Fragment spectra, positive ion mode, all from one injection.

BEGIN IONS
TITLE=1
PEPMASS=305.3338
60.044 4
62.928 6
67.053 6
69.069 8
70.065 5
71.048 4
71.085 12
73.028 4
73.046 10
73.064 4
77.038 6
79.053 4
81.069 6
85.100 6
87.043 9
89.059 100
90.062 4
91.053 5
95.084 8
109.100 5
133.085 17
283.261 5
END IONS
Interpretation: Likely siloxane background ion. This scan alone may not settle the call. Eluted at 6.3 min.

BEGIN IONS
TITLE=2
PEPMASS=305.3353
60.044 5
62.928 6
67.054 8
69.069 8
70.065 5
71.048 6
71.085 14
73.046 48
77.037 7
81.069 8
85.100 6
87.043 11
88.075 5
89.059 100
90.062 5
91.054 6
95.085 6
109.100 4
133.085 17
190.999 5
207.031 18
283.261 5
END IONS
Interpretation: Likely siloxane background ion. This scan alone may not settle the call. Eluted at 6.3 min.

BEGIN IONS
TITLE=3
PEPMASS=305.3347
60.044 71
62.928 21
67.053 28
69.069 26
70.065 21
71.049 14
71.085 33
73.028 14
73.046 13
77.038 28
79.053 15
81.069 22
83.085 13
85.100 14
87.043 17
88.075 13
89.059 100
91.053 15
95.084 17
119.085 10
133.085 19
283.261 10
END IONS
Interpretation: Likely siloxane background ion. This scan alone may not settle the call. Eluted at 6.1 min.

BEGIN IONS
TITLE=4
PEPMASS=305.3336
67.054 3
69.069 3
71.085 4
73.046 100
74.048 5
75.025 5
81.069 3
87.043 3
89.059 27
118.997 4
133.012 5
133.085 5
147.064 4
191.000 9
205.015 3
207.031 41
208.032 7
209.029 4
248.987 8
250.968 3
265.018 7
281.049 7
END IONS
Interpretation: Likely siloxane background ion. Eluted at 6.2 min.

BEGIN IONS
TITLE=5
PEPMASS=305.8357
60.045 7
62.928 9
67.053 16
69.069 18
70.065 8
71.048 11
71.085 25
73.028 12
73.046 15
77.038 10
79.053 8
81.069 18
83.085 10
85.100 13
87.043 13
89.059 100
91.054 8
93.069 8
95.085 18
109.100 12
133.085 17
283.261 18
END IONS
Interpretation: Likely siloxane background ion. This scan alone may not settle the call. Eluted at 6.7 min.

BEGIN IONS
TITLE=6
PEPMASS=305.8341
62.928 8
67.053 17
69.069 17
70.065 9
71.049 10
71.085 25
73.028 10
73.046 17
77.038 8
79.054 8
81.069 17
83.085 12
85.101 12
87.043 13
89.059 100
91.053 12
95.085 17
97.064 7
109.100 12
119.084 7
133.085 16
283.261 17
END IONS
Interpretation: Likely siloxane background ion. This scan alone may not settle the call. Eluted at 6.7 min.

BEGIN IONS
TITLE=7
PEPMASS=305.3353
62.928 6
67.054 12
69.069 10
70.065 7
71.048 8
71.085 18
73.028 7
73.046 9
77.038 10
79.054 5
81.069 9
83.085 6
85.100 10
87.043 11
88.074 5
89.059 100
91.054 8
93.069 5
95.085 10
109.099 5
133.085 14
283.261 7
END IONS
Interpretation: Likely siloxane background ion. This scan alone may not settle the call. Eluted at 6.3 min.

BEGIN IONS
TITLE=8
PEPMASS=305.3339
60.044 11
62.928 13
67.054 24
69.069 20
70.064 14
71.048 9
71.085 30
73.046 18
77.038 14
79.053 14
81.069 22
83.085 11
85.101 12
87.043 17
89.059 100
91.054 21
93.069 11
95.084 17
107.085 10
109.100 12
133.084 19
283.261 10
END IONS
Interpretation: Likely siloxane background ion. This scan alone may not settle the call. Eluted at 6.4 min.

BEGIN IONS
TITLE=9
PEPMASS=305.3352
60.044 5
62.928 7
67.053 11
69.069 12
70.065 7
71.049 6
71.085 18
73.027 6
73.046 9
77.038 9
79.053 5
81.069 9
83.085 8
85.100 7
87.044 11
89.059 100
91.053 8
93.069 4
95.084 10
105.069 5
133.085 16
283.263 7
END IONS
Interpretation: Likely siloxane background ion. This scan alone may not settle the call. Eluted at 6.3 min.

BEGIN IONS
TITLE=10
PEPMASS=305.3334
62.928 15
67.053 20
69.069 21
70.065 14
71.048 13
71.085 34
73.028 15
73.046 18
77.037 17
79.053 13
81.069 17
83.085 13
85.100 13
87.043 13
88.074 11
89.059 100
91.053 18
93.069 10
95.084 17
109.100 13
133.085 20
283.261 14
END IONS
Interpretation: Likely siloxane background ion. This scan alone may not settle the call. Eluted at 6.4 min.

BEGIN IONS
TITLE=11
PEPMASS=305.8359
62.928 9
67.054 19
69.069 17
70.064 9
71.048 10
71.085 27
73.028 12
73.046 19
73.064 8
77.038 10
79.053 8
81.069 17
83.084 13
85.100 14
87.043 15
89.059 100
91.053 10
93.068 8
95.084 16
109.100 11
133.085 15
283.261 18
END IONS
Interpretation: Likely siloxane background ion. This scan alone may not settle the call. Eluted at 6.8 min.

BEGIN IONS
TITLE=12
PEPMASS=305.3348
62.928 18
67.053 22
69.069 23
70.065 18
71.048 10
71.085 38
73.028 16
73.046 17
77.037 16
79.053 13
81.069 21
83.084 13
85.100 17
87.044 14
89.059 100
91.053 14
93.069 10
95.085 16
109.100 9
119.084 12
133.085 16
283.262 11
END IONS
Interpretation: Likely siloxane background ion. This scan alone may not settle the call. Eluted at 6.1 min.

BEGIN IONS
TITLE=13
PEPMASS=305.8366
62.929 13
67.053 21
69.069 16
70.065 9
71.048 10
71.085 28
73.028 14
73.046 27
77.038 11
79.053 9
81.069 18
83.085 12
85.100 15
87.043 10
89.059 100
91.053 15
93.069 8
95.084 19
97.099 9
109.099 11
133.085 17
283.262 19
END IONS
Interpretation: Likely siloxane background ion. This scan alone may not settle the call. Eluted at 6.8 min.

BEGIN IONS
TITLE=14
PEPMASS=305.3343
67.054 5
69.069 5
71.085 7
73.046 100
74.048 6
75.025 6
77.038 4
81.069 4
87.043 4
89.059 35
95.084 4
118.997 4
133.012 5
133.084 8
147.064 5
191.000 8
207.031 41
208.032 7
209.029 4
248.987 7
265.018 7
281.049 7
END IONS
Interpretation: Likely siloxane background ion. Eluted at 6.2 min.

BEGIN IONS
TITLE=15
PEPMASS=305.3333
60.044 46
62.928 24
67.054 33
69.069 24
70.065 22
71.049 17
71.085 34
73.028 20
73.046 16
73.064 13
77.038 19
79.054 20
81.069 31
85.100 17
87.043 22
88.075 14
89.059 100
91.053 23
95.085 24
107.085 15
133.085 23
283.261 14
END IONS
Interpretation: Likely siloxane background ion. This scan alone may not settle the call. Eluted at 6.1 min.

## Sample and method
Acquired on: 6540 Q-TOF LC/MS
Preparation in this study: Purified toxin standards analysed by reverse-phase LC-MS/MS on an Agilent 6540 Q-TOF.
Material: maitotoxin-3
Run type: standard
Data set: MetaboLights MTBLS599 - GNPS Marine toxins spectral database for dereplication purpose
